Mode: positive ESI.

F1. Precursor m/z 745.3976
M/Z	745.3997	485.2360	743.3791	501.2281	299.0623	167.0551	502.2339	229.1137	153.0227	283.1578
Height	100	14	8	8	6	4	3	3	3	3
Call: No confident formula. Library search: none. Observed at 289 s.

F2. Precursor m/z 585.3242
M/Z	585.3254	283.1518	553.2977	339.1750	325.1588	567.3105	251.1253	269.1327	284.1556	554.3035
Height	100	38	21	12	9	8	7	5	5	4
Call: Precursor loses CH4O to 553.2977. No confident formula. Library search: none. Observed at 270 s.

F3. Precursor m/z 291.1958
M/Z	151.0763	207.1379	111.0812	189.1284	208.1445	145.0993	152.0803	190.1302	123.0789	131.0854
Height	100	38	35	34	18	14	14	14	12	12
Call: Tentative composition C18H27O3+. Confidence 0.88. Observed at 284 s.
Peak formulas, by exact mass: 111.0812 = C7H11O+; 131.0854 = C10H11+; 151.0763 = C9H11O2+; 189.1284 = C13H17O+; 207.1379 = C13H19O2+

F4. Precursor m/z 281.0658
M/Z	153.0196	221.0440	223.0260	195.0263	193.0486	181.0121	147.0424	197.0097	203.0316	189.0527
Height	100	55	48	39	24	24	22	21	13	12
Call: Tentative composition C13H13O7+. Observed at 209 s.

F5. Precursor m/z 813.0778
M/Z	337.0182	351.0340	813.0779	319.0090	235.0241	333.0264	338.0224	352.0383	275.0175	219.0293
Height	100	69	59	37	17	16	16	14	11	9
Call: Tentative composition C35H25O23+. Confidence 0.60. Observed at 196 s.
Peak formulas, by exact mass: 219.0293 = C11H7O5+; 235.0241 = C11H7O6+; 337.0182 = C14H9O10+; 351.0340 = C15H11O10+; 813.0779 = precursor

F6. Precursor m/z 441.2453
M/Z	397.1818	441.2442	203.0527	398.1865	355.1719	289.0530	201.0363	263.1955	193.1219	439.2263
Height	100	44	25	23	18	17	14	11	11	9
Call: Tentative composition C21H38NaO8+. Confidence 0.58. Observed at 213 s.
Peak formulas, by exact mass: 193.1219 = C12H17O2+; 201.0363 = C6H10NaO6+; 203.0527 = C6H12NaO6+; 355.1719 = C16H28NaO7+; 397.1818 = C18H30NaO8+; 441.2442 = precursor

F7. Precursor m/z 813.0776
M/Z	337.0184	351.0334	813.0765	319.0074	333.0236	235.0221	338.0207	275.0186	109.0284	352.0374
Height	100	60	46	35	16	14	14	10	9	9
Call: Tentative composition C35H25O23+. Confidence 0.60. Observed at 194 s.
Peak formulas, by exact mass: 109.0284 = C6H5O2+; 275.0186 = C13H7O7+; 333.0236 = C15H9O9+; 337.0184 = C14H9O10+; 351.0334 = C15H11O10+; 813.0765 = precursor

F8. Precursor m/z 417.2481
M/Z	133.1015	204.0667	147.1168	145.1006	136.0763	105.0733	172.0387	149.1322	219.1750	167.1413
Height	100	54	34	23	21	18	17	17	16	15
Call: Ion C21H37O8+, likely [M+H]+ of C21H36O8; structure open. Confidence 0.71. Observed at 219 s.
Peak formulas, by exact mass: 133.1015 = C10H13+; 145.1006 = C11H13+; 147.1168 = C11H15+; 149.1322 = C11H17+; 219.1750 = C15H23O+

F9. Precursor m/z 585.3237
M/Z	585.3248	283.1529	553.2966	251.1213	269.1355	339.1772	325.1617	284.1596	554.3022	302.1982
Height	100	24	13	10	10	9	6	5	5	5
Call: No confident formula. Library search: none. Observed at 269 s.

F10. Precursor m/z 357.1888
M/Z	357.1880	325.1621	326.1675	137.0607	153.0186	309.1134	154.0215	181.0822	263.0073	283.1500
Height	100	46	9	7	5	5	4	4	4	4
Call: Precursor loses CH4O to 325.1621. Fragments with one fitting formula: 137.0607 C8H9O2+. No confident formula. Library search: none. Observed at 211 s.

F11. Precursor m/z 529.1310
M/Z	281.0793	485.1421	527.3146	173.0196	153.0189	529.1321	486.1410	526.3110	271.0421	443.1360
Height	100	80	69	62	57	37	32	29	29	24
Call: The ion is C24H26NaO12+. Observed at 246 s.

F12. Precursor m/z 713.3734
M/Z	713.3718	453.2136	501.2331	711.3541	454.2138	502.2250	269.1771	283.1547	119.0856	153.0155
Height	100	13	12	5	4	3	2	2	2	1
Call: Fragments with one fitting formula: 119.0856 C9H11+. No confident formula. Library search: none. Observed at 293 s.

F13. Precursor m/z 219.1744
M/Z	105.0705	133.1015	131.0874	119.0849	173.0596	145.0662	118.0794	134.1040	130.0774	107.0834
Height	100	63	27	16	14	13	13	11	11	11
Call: Tentative composition C15H23O+. Possibly formed in the source. Confidence 0.86. Observed at 222 s.
Peak formulas, by exact mass: 105.0705 = C8H9+; 119.0849 = C9H11+; 130.0774 = C10H10+•; 133.1015 = C10H13+

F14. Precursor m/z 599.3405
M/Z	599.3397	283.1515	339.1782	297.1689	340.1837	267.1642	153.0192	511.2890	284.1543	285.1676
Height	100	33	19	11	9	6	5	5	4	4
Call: No confident formula. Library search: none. Observed at 290 s.

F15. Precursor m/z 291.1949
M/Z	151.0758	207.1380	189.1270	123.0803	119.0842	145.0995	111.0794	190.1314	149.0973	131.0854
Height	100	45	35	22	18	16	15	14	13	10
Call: Tentative composition C18H27O3+. This scan alone may not settle the call. Confidence 0.86. Observed at 284 s.
Peak formulas, by exact mass: 123.0803 = C8H11O+; 131.0854 = C10H11+; 151.0758 = C9H11O2+; 189.1270 = C13H17O+; 207.1380 = C13H19O2+

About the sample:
Sample origin: Acer (maple)
Acquired on: maXis
Run details: material: maple leaves; method: C18 reversed phase LC, maXis Q-TOF, ESI positive; extract: dichloromethane-methanol (2:1)
Data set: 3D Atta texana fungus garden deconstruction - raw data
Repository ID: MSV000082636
